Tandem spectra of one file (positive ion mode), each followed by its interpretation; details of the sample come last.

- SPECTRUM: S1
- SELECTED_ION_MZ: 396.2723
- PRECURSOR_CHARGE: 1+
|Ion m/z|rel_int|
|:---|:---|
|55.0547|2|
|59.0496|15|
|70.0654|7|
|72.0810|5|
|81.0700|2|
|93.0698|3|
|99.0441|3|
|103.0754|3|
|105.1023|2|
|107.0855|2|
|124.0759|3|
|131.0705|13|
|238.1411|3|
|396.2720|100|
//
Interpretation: Tentative composition C20H39NNaO5+. Another ion of the same compound would help confirm this. tR 208 s.
Annotated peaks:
396.2720 C20H39NNaO5+ (precursor)
238.1411 C11H21NNaO3+
131.0705 C6H11O3+
124.0759 C7H10NO+
107.0855 C8H11+
103.0754 C5H11O2+
99.0441 C5H7O2+
93.0698 C7H9+
81.0700 C6H9+
72.0810 C4H10N+
70.0654 C4H8N+
59.0496 C3H7O+
55.0547 C4H7+

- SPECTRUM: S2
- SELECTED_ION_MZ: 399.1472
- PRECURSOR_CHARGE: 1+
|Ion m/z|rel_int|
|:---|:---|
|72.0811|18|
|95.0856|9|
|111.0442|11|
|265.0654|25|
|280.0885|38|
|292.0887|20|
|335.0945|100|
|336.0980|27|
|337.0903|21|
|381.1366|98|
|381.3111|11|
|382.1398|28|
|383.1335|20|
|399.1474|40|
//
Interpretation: Tentatively CCOC(=O)N1CCC(=C2c3ccc(Cl)cc3C(O)Cc3cccnc32)CC1 or a related isomer (C22H23ClN2O3, [M+H]+). Likely class: Benzazepines. tR 214 s.
Candidates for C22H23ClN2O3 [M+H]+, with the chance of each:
CCOC(=O)N1CCC(=C2c3ccc(Cl)cc3C(O)Cc3cccnc32)CC1: 20%
CCOC(=O)N1CCC(=C2c3ccc(Cl)cc3CC(O)c3cccnc32)CC1: 8%
not listed: 72%
Annotated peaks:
399.1474 C22H24ClN2O3+ (precursor)
381.1366 C22H22ClN2O2+ loss of H2O
335.0945 C20H16ClN2O+ loss of C2H8O2
292.0887 C19H15ClN+
280.0885 C18H15ClN+
265.0654 C17H12ClN+•
111.0442 C6H7O2+
95.0856 C7H11+
72.0811 C4H10N+

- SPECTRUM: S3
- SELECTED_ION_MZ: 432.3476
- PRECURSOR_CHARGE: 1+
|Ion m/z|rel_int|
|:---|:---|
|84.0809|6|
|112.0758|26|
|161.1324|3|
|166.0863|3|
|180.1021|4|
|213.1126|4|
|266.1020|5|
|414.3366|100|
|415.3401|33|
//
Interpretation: Tentatively CC1CNC2C(C)C3C(CC4C5CCC6CC(O)CCC6(C)C5CCC43C)OC2(O)C1 or a related isomer (C27H45NO3, [M+H]+). Likely class: Steroids and steroid derivatives. tR 217 s.
Candidates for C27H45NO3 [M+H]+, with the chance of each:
CC1CNC2C(C)C3C(CC4C5CCC6CC(O)CCC6(C)C5CCC43C)OC2(O)C1: 35%
CC1CNC2(CC1O)OC1CC3C4CCC5CC(O)CCC5(C)C4CCC3(C)C1C2C: 6%
Peimine, CC1CCC2N(C1)CC1C3CC4C(CC(O)C5CC(O)CCC54C)C3CCC1C2(C)O: 3%
not listed: 56%
Annotated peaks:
414.3366 C27H44NO2+ loss of H2O
112.0758 C6H10NO+
84.0809 C5H10N+

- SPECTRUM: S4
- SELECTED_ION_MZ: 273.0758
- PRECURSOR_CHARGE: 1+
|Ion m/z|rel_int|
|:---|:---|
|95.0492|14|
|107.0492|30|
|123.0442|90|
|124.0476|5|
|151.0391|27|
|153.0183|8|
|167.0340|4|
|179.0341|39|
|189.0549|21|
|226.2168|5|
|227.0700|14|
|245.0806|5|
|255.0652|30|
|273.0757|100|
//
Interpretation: [M+H]+ of C15H12O5; best candidate, uncertain: BIDD:ER0071, O=C1c2c(O)cc(O)cc2OCC1c1ccc(O)cc1. Likely class: Isoflavonoids. tR 218 s.
Candidates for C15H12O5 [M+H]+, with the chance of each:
BIDD:ER0071, O=C1c2c(O)cc(O)cc2OCC1c1ccc(O)cc1: 50%
6-Hydroxydihydrodaidzein, O=C1c2cc(O)c(O)cc2OCC1c1ccc(O)cc1: 18%
8-Hydroxydihydrodaidzein, O=C1c2ccc(O)c(O)c2OCC1c1ccc(O)cc1: 5%
7,8-dihydroxy-3-(4-hydroxyphenyl)-3,4-dihydrochromen-2-one, O=C1Oc2c(ccc(O)c2O)CC1c1ccc(O)cc1: 4%
not listed: 23%
Annotated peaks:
273.0757 C15H13O5+ (precursor)
255.0652 C15H11O4+ loss of H2O
245.0806 C14H13O4+ loss of CO
227.0700 C14H11O3+ loss of CH2O2
189.0549 C11H9O3+ loss of C4H4O2
179.0341 C9H7O4+ loss of C6H6O
167.0340 C8H7O4+
153.0183 C7H5O4+
151.0391 C8H7O3+
123.0442 C7H7O2+
107.0492 C7H7O+
95.0492 C6H7O+

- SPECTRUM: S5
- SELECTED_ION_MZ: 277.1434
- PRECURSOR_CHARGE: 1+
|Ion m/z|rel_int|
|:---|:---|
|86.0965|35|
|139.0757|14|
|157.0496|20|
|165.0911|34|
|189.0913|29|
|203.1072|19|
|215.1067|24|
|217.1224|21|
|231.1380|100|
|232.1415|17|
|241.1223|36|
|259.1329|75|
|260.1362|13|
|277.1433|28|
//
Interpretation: Mass differences fit H2O to 259.1329, 2 H2O to 241.1223, CH2O2 to 231.1380, C2H4O2 to 217.1224. By mass alone: 139.0757 C8H11O2+, 86.0965 C5H12N+. tR 222 s.

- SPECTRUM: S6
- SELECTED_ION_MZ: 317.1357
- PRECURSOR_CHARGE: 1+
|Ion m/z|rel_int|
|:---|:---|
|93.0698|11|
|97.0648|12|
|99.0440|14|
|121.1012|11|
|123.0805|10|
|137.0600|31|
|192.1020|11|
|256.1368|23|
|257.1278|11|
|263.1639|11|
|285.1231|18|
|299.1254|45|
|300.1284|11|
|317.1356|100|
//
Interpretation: Tentative composition C16H22NaO5+. tR 224 s.
Annotated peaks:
317.1356 C16H22NaO5+ (precursor)
299.1254 C16H20NaO4+ loss of H2O
137.0600 C8H9O2+
123.0805 C8H11O+
121.1012 C9H13+
99.0440 C5H7O2+
97.0648 C6H9O+
93.0698 C7H9+

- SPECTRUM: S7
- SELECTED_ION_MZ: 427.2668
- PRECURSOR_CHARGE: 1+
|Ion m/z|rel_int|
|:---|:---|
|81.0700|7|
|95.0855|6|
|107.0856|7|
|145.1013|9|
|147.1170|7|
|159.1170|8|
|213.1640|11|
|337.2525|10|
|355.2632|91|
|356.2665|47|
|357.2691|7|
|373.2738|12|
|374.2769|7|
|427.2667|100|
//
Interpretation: The ion is C21H40NaO7+. Another ion of the same compound would help confirm this. tR 225 s.

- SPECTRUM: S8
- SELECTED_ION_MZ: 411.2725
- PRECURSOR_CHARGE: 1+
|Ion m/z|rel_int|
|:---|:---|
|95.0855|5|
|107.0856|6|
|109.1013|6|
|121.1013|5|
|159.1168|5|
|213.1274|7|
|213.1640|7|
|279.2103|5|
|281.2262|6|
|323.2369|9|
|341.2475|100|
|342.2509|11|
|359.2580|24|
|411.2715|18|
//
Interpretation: By mass alone: 159.1168 C12H15+, 109.1013 C8H13+, 107.0856 C8H11+, 95.0855 C7H11+. tR 238 s.

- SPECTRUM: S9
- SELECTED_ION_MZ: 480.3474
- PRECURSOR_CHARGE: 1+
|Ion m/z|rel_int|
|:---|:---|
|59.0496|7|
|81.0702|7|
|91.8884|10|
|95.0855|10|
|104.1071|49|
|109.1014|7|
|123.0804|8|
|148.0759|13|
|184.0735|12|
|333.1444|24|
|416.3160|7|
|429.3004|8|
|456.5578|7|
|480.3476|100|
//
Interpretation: By mass alone: 123.0804 C8H11O+, 109.1014 C8H13+, 104.1071 C5H14NO+, 95.0855 C7H11+, 81.0702 C6H9+, 59.0496 C3H7O+. tR 239 s.

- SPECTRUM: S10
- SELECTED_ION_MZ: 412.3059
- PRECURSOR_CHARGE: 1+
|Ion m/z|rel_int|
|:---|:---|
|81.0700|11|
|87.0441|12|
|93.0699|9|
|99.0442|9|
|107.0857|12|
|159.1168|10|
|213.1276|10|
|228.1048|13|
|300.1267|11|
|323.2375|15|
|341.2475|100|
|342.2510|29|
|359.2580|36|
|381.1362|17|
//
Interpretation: [M+NH4]+ of C23H38O5; best candidate, uncertain: Norcholic acid, CC(CC(=O)O)C1CCC2C3C(O)CC4CC(O)CCC4(C)C3CC(O)C12C. Likely class: Steroids and steroid derivatives. tR 240 s.
Candidates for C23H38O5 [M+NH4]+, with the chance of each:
Norcholic acid, CC(CC(=O)O)C1CCC2C3C(O)CC4CC(O)CCC4(C)C3CC(O)C12C: 50%
CC(CCC(=O)O)C1CCC2C1C(O)CC1C2C(O)CC2CC(O)CCC21C: 8%
CC(CCC(=O)O)C1CCC2C3C(O)CC4CC(O)CCC4C3CC(O)C12C: 5%
Noravicholic acid, CC(CC(=O)O)C1C(O)CC2C3C(O)CC4CC(O)CCC4(C)C3CCC21C: 4%
CC(CCC(=O)O)C1C(O)CC2C1CCC1C2C(O)CC2CC(O)CCC21C: 4%
not listed: 29%
Annotated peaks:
359.2580 C23H35O3+ loss of 2 H2O + NH3
341.2475 C23H33O2+ loss of H9NO3
323.2375 C23H31O+ loss of H11NO4
213.1276 C15H17O+
159.1168 C12H15+
107.0857 C8H11+
99.0442 C5H7O2+
93.0699 C7H9+
87.0441 C4H7O2+
81.0700 C6H9+

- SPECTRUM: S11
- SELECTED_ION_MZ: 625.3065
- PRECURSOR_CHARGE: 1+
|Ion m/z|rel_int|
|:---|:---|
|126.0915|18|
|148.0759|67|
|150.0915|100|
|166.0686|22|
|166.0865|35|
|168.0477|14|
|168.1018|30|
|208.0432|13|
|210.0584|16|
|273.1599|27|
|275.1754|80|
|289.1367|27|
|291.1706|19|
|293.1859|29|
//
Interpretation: Likely formula C33H44N4O6S ([M+H]+, ion C33H45N4O6S+). Likely class: Tetrapyrroles and derivatives. tR 241 s.
Annotated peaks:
293.1859 C16H25N2O3+
291.1706 C16H23N2O3+
289.1367 C16H21N2OS+
275.1754 C16H23N2O2+
273.1599 C16H21N2O2+
210.0584 C10H12NO2S+
208.0432 C10H10NO2S+
168.1018 C9H14NO2+
168.0477 C8H10NOS+
166.0865 C9H12NO2+
166.0686 C9H12NS+
150.0915 C9H12NO+
148.0759 C9H10NO+
126.0915 C7H12NO+

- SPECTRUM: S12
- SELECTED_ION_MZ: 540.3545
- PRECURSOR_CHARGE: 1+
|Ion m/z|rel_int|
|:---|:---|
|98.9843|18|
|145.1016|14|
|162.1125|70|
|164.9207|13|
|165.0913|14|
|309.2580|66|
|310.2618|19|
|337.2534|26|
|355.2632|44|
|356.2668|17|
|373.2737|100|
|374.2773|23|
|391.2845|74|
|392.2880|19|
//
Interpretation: By mass alone: 162.1125 C7H16NO3+, 145.1016 C11H13+. tR 254 s.

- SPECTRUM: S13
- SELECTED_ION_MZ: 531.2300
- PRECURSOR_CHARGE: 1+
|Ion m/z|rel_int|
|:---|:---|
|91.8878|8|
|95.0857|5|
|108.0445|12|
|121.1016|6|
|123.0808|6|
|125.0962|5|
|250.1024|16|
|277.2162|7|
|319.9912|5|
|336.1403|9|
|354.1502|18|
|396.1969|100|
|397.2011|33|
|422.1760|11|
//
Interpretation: Tentative composition C31H32FN2O5+. tR 258 s.
Annotated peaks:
336.1403 C21H19FNO2+
250.1024 C17H13FN+
125.0962 C8H13O+
108.0445 C6H6NO+
95.0857 C7H11+

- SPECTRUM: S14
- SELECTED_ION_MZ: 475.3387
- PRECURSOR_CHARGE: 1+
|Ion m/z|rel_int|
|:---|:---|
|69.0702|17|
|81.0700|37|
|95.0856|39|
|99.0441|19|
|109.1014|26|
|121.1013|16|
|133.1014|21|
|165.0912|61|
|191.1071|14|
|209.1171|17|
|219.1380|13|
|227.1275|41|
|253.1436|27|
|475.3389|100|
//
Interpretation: Tentative composition C27H48NaO5+. Another ion of the same compound would help confirm this. tR 261 s.
Annotated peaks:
475.3389 C27H48NaO5+ (precursor)
253.1436 C14H21O4+
227.1275 C12H19O4+
219.1380 C14H19O2+
209.1171 C12H17O3+
191.1071 C12H15O2+
165.0912 C10H13O2+
133.1014 C10H13+
121.1013 C9H13+
109.1014 C8H13+
99.0441 C5H7O2+
95.0856 C7H11+
81.0700 C6H9+
69.0702 C5H9+

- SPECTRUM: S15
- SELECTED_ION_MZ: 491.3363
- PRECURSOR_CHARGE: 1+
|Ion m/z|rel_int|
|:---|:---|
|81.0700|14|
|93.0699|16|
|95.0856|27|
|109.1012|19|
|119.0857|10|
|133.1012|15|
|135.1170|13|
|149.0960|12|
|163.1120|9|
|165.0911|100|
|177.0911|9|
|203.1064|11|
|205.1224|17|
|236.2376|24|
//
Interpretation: Tentative formulas, best first: C29H47O6+ (82% of fragment height). If C29H47O6+: peaks explained: 205.1224 C13H17O2+, 203.1064 C13H15O2+, 177.0911 C11H13O2+, 165.0911 C10H13O2+, 163.1120 C11H15O+, 149.0960 C10H13O+, 135.1170 C10H15+, 133.1012 C10H13+, 119.0857 C9H11+, 109.1012 C8H13+, 95.0856 C7H11+, 93.0699 C7H9+, 81.0700 C6H9+. tR 265 s.

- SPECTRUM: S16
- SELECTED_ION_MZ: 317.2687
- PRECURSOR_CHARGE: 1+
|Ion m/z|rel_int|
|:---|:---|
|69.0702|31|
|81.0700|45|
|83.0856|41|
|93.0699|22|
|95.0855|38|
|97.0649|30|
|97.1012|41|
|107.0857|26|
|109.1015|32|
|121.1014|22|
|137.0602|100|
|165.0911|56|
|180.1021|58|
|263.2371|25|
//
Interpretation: Tentative composition C18H37O4+. tR 269 s.
Candidates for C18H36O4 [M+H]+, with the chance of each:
9,10-Dihydroxystearic acid, CCCCCCCCC(O)C(O)CCCCCCCC(=O)O: 7%
15,16-Dihydroxyoctadecanoic acid, CCC(O)C(O)CCCCCCCCCCCCCC(=O)O: 4%
12,18-dihydroxyoctadecanoate, O=C(O)CCCCCCCCCCC(O)CCCCCCO: 3%
not listed: 86%
Annotated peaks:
263.2371 C18H31O+ loss of 3 H2O
121.1014 C9H13+
109.1015 C8H13+
107.0857 C8H11+
97.1012 C7H13+
97.0649 C6H9O+
95.0855 C7H11+
93.0699 C7H9+
83.0856 C6H11+
81.0700 C6H9+
69.0702 C5H9+

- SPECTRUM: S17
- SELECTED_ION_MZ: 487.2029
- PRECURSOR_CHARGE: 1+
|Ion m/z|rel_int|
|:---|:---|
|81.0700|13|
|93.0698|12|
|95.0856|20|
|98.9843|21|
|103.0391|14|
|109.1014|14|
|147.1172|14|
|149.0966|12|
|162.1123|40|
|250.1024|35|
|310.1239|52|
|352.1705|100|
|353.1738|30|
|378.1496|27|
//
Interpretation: Likely formula C29H27FN2O4 ([M+H]+, ion C29H28FN2O4+). This scan alone may not settle the call. tR 270 s.
Candidates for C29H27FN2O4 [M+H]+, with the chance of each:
CC(C)c1c(C(=O)Nc2ccc(O)cc2)c(-c2ccccc2)c(-c2ccc(F)cc2)n1CCC(=O)O (in silico): 18%
not listed: 82%
Annotated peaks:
250.1024 C17H13FN+
162.1123 C7H16NO3+
109.1014 C8H13+
103.0391 C4H7O3+
95.0856 C7H11+
93.0698 C7H9+
81.0700 C6H9+

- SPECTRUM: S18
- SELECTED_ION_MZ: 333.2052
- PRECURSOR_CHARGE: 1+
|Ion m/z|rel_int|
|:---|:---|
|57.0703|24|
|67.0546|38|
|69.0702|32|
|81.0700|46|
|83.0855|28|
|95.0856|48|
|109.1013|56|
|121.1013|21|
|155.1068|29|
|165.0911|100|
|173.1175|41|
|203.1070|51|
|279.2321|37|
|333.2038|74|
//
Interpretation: Tentative formulas, best first: C20H29O4+ (95% of fragment height). If C20H29O4+: fragment formulas: 203.1070 C13H15O2+, 173.1175 C9H17O3+, 165.0911 C10H13O2+, 155.1068 C9H15O2+, 121.1013 C9H13+, 109.1013 C8H13+, 95.0856 C7H11+, 83.0855 C6H11+, 81.0700 C6H9+, 69.0702 C5H9+, 67.0546 C5H7+, 57.0703 C4H9+. tR 270 s.

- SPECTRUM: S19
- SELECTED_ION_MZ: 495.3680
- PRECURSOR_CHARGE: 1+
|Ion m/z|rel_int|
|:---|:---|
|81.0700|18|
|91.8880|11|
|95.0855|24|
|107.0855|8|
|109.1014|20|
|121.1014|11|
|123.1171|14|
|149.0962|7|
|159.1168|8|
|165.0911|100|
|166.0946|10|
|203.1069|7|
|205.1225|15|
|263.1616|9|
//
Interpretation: Likely formula C29H50O6 ([M+H]+, ion C29H51O6+). Likely class: Prenol lipids. tR 270 s.
Annotated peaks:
205.1225 C13H17O2+
203.1069 C13H15O2+
165.0911 C10H13O2+
159.1168 C12H15+
149.0962 C10H13O+
123.1171 C9H15+
121.1014 C9H13+
109.1014 C8H13+
107.0855 C8H11+
95.0855 C7H11+
81.0700 C6H9+

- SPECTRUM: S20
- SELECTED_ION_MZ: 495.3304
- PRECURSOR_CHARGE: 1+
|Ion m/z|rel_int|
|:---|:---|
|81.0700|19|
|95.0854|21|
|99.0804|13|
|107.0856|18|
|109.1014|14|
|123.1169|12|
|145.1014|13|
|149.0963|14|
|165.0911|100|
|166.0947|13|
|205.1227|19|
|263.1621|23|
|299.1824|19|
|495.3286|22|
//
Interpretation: Tentative composition C28H47O7+. This scan alone may not settle the call. tR 275 s.
Candidates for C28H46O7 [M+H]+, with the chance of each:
Pladienolide A, CCC(O)C(C)C1OC1CC(C)C=CC=C(C)C1OC(=O)CC(O)CCC(C)(O)C(O)C=CC1C: 8%
CCC(O)C(C)C1OC1CC(C)C=CC=CC1OC(=O)C(C)C(O)CCC(C)(O)C(O)C=CC1C: 6%
CCC(O)C(C)C1OC1CC(C)(O)C=CC=C(C)C1OC(=O)CC(O)CCC(C)(O)CC=CC1C: 3%
not listed: 83%
Annotated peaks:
495.3286 C28H47O7+ (precursor)
205.1227 C13H17O2+
165.0911 C10H13O2+
149.0963 C10H13O+
145.1014 C11H13+
123.1169 C9H15+
109.1014 C8H13+
107.0856 C8H11+
99.0804 C6H11O+
95.0854 C7H11+
81.0700 C6H9+

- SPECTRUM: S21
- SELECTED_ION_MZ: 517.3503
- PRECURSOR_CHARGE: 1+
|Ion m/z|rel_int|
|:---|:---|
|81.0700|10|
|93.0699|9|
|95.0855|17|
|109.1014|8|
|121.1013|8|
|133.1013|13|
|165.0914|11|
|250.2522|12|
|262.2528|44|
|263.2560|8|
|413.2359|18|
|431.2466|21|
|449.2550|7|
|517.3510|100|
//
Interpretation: Likely formula C29H50O6 ([M+Na]+, ion C29H50NaO6+). Likely class: Prenol lipids. Another ion of the same compound would help confirm this. tR 275 s.
Annotated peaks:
517.3510 C29H50NaO6+ (precursor)
165.0914 C10H13O2+
133.1013 C10H13+
121.1013 C9H13+
109.1014 C8H13+
95.0855 C7H11+
93.0699 C7H9+
81.0700 C6H9+

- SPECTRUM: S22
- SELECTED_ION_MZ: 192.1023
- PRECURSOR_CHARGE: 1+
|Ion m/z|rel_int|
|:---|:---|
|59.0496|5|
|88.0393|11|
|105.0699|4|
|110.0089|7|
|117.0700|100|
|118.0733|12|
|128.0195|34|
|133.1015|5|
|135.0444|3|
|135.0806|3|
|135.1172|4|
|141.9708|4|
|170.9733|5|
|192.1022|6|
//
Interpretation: Tentative composition C11H14NO2+. tR 275 s.
Annotated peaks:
192.1022 C11H14NO2+ (precursor)
133.1015 C10H13+ loss of CHNO2
117.0700 C9H9+ loss of C2H5NO2
105.0699 C8H9+ loss of C3H5NO2
88.0393 C3H6NO2+
59.0496 C3H7O+

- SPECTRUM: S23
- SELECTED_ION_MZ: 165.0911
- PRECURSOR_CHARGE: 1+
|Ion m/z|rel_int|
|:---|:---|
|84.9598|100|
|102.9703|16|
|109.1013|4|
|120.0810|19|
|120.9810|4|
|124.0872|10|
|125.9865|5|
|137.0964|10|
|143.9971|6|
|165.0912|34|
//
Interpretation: Mass differences fit CO to 137.0964. By mass alone: 137.0964 C9H13O+, 124.0872 C6H10N3+, 120.0810 C8H10N+. tR 288 s.

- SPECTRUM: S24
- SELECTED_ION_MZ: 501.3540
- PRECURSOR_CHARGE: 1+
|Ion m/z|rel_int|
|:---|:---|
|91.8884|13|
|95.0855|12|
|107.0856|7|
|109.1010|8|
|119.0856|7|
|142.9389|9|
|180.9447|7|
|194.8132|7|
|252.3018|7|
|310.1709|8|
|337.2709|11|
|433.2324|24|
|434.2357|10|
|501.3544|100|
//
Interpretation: The ion is C29H50NaO5+. Another ion of the same compound would help confirm this. tR 291 s.

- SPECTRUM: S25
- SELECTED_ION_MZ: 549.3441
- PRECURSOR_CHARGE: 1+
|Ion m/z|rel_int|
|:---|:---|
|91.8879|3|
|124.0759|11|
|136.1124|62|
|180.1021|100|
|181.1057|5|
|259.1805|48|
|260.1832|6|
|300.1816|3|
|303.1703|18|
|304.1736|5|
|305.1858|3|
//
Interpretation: By mass alone: 136.1124 C9H14N+, 124.0759 C7H10NO+. tR 292 s.

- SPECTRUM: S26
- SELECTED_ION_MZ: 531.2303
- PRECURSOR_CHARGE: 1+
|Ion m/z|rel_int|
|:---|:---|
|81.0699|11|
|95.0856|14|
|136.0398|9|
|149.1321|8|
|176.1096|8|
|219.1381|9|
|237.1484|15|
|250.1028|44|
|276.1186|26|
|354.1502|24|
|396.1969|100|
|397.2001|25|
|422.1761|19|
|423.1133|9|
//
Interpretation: Tentative composition C31H32FN2O5+. tR 293 s.
Annotated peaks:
276.1186 C19H15FN+
250.1028 C17H13FN+
237.1484 C14H21O3+
219.1381 C14H19O2+
149.1321 C11H17+
95.0856 C7H11+
81.0699 C6H9+

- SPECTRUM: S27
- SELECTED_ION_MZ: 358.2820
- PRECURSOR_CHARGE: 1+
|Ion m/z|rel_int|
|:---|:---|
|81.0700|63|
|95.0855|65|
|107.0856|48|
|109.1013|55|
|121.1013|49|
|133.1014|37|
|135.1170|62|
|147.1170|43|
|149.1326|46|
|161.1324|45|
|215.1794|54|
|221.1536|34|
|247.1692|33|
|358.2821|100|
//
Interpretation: By mass alone: 161.1324 C12H17+, 149.1326 C11H17+, 147.1170 C11H15+, 135.1170 C10H15+, 133.1014 C10H13+, 121.1013 C9H13+, 109.1013 C8H13+, 107.0856 C8H11+, 95.0855 C7H11+, 81.0700 C6H9+. tR 297 s.

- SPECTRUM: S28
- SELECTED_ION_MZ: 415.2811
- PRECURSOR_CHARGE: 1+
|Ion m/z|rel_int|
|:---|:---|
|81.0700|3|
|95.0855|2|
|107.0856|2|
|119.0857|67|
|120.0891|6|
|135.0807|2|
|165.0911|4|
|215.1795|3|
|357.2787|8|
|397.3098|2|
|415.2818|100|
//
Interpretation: [M+Na]+ of C24H40O4; best candidate, uncertain: Deoxycholic acid, CC(CCC(=O)O)C1CCC2C3CCC4CC(O)CCC4(C)C3CC(O)C12C. tR 298 s.
Candidates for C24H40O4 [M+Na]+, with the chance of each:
Deoxycholic acid, CC(CCC(=O)O)C1CCC2C3CCC4CC(O)CCC4(C)C3CC(O)C12C: 64%
not listed: 36%
Annotated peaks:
415.2818 C24H40NaO4+ (precursor)
357.2787 C24H37O2+ loss of H3NaO2
165.0911 C10H13O2+
119.0857 C9H11+
81.0700 C6H9+

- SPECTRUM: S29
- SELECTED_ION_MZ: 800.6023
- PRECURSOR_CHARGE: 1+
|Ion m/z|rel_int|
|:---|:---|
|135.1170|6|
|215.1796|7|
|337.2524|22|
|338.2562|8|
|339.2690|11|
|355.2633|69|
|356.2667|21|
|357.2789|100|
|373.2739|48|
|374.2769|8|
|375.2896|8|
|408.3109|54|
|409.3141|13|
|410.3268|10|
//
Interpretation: Tentative composition C48H82NO8+. Another ion of the same compound would help confirm this. tR 300 s.
Annotated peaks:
410.3268 C24H44NO4+
408.3109 C24H42NO4+
375.2896 C24H39O3+
373.2739 C24H37O3+
357.2789 C24H37O2+
355.2633 C24H35O2+
339.2690 C24H35O+
337.2524 C24H33O+
215.1796 C16H23+
135.1170 C10H15+
